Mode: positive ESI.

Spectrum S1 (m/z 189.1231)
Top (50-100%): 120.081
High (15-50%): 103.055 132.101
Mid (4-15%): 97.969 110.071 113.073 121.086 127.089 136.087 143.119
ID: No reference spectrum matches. No confident formula. Precursor loses CH2O2 to 143.119. Small ions: 110.071 C5H8N3+. Retention time: 144 s.

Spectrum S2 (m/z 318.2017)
Top (50-100%): 173.127 [C8H17N2O2+]
High (15-50%): 129.104 185.164 [C10H21N2O+] 201.122 215.137
Mid (4-15%): 110.070 120.080 [C8H10N+] 143.120 183.119 219.130
ID: Likely formula C14H27N3O5 ([M+H]+, ion C14H28N3O5+). This scan alone may not settle the call. Retention time: 136 s.

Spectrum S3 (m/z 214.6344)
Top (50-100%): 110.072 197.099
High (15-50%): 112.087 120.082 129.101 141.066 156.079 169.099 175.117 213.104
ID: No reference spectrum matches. No confident formula. Retention time: 96 s.

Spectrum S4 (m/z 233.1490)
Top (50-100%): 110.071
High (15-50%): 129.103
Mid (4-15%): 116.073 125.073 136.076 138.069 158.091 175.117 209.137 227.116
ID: Tentative composition C10H21N2O4+. Some main peaks are unassigned, so the spectrum may be mixed. Retention time: 96 s.

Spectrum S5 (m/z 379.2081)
Top (50-100%): 215.113 [C8H15N4O3+] 232.140 [C8H18N5O3+] 379.209 [precursor]
High (15-50%): 112.088 [C5H10N3+] 152.082 [C7H10N3O+] 154.100 166.086 [C9H12NO2+] 169.110 197.104 [C8H13N4O2+] 362.185
ID: [M+H]+ of C17H26N6O4; probably Arg-Gly-Phe, NC(N)=NCCCC(N)C(=O)NCC(=O)NC(Cc1ccccc1)C(=O)O or a near isomer. Class: Polypeptides. Retention time: 136 s.
Possible structures for C17H26N6O4 [M+H]+ (probability): Arg-Gly-Phe, NC(N)=NCCCC(N)C(=O)NCC(=O)NC(Cc1ccccc1)C(=O)O 71% | something else 29%

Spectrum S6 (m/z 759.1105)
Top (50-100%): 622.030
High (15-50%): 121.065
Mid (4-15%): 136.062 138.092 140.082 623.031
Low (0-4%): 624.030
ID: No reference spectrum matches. No confident formula. Small ions: 138.092 C8H12NO+, 136.062 C5H6N5+, 121.065 C8H9O+. Retention time: 93 s.

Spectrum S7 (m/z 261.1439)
Top (50-100%): 130.050 [C5H8NO3+] 197.091 [C9H13N2O3+]
High (15-50%): 110.073 198.096 204.087 [C8H14NO5+]
Mid (4-15%): 136.039 [C7H6NO2+] 147.072 168.064 199.102 207.123 [C9H19O5+]
ID: Tentative composition C11H21N2O5+. This spectrum alone may not be enough to confirm it. Retention time: 84 s.
Possible structures for C11H20N2O5 [M+H]+ (probability): 5-amino-2-[(2-butoxyacetyl)amino]-5-oxopentanoic acid, CCCCOCC(=O)NC(CCC(N)=O)C(=O)O 34% | something else 66%

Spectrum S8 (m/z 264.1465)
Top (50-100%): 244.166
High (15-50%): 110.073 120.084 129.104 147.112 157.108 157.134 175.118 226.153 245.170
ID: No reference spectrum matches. No confident formula. Small ions: 157.134 C8H17N2O+, 157.108 C6H13N4O+, 147.112 C6H15N2O2+. Retention time: 123 s.

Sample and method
Source: Staphylococcus aureus
Mass spectrometer: maXis
Sample: material: culture XAD16 extract; extract: methanol-water (4:1); setting: anaerobic; treatment: monoculture; method: C18 reversed phase, maXis Q-TOF, ESI positive; strain: JE2; medium: BHI with XAD16
Dataset: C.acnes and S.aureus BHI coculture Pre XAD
